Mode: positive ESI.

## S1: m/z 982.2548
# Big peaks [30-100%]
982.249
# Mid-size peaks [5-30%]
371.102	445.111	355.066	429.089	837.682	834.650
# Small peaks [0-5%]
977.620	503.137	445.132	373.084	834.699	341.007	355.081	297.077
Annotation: Likely siloxane background ion. This scan alone may not settle the call. tR 8.2 min.

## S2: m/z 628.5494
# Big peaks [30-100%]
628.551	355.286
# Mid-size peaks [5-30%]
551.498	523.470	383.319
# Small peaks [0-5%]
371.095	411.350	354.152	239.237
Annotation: Likely formula C37H70O6 ([M+NH4]+, ion C37H74NO6+). Class: Glycerolipids. This scan alone may not settle the call. tR 8.4 min.
Peak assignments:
- 355.286 = C21H39O4+
- 523.470 = C33H63O4+ loss of C4H11NO2
- 628.551 = C37H74NO6+ precursor

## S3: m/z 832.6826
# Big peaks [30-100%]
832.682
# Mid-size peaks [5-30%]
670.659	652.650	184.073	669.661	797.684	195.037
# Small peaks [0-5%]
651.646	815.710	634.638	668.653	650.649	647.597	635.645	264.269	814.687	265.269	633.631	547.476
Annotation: Probably PC 39:0, C47H94NO8P, as [M+H]+. This scan alone may not settle the call. tR 8.5 min.
Peak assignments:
- 184.073 = C5H15NO4P+
- 264.269 = C18H34N+
- 633.631 = C46H81+ loss of CH14NO8P
- 647.597 = C42H79O4+ loss of C5H16NO4P
- 651.646 = C46H83O+ loss of CH12NO7P
- 668.653 = C42H86NO4+ loss of C5H9O4P
- 832.682 = C47H95NO8P+ precursor

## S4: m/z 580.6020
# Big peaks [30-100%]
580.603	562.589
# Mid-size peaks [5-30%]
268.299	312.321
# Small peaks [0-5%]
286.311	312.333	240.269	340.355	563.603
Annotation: The ion is C38H78NO2+. This scan alone may not settle the call. tR 8.6 min.

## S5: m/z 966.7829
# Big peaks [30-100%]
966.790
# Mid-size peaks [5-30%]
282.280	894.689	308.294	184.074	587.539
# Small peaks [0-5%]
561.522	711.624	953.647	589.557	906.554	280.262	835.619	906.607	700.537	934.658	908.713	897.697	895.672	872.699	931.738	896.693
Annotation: Tentative composition C57H109NO8P+. tR 8.8 min.
Peak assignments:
- 184.074 = C5H15NO4P+
- 280.262 = C18H34NO+
- 282.280 = C18H36NO+
- 308.294 = C20H38NO+
- 561.522 = C37H69O3+
- 587.539 = C39H71O3+
- 589.557 = C39H73O3+
- 872.699 = C54H97O6P+•
- 908.713 = C53H99NO8P+ loss of C4H10
- 966.790 = C57H109NO8P+ precursor

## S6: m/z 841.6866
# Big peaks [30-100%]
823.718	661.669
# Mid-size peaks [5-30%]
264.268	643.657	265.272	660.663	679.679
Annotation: Tentative composition C51H94NaO7+. This ion alone may not settle the call. tR 8.9 min.

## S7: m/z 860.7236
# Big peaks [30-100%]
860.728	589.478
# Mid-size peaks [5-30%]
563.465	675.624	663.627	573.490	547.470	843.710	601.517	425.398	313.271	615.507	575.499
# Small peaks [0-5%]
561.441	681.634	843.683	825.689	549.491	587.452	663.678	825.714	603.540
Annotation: Tentative composition C51H99NNaO7+. This ion alone may not settle the call. tR 9.0 min.
Peak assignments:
- 425.398 = C27H53O3+
- 549.491 = C35H65O4+
- 575.499 = C35H68NaO4+
- 589.478 = C35H66NaO5+
- 601.517 = C37H70NaO4+
- 675.624 = C42H84NaO4+ loss of C9H15NO3
- 843.710 = C51H96NaO7+ loss of NH3
- 860.728 = C51H99NNaO7+ precursor

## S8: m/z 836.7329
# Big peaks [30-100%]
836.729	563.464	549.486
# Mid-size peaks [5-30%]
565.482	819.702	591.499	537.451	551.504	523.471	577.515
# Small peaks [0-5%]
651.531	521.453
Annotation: The ion is C51H98NO7+. tR 9.3 min.
Peak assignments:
- 523.471 = C33H63O4+
- 537.451 = C33H61O5+
- 549.486 = C35H65O4+
- 551.504 = C35H67O4+
- 565.482 = C35H65O5+
- 591.499 = C37H67O5+
- 836.729 = C51H98NO7+ precursor

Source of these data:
Method: positive ion mode
Run type: pooled QC
Study: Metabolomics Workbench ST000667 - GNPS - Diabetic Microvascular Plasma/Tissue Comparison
